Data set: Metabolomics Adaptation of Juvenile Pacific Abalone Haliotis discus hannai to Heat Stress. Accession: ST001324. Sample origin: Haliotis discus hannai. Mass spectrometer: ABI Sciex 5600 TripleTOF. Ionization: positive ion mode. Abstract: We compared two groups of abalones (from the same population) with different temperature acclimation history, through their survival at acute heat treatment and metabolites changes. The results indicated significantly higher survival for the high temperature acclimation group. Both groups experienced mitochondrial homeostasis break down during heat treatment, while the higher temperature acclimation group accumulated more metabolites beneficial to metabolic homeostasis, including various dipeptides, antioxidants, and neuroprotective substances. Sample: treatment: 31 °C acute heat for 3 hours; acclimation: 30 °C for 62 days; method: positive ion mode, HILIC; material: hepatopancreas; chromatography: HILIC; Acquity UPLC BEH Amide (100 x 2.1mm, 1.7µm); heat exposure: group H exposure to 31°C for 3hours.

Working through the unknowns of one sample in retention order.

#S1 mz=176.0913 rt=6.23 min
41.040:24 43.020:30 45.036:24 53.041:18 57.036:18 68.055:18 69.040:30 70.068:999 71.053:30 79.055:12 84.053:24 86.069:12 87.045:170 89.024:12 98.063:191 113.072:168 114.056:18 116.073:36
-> Tentative composition C7H14NO4+. This spectrum alone may not be enough to confirm it. Much of the strong signal is not assigned to this ion.

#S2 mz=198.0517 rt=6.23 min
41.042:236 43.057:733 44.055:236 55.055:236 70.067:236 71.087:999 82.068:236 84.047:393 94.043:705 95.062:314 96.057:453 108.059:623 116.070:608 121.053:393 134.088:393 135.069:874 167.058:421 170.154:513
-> Fragments with one fitting formula: 95.062 C5H7N2+, 55.055 C4H7+.

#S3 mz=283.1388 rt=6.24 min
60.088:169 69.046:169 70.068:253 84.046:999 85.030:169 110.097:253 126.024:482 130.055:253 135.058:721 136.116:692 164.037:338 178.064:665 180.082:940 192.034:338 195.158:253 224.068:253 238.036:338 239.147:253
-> Losses from the precursor: C3H9N to 224.068. Fragments with one fitting formula: 110.097 C7H12N+, 85.030 C4H5O2+, 84.046 C4H6NO+, 69.046 C3H5N2+. Often a marker: 84.046 (glutamate or glutamine fragment); isomers are possible.
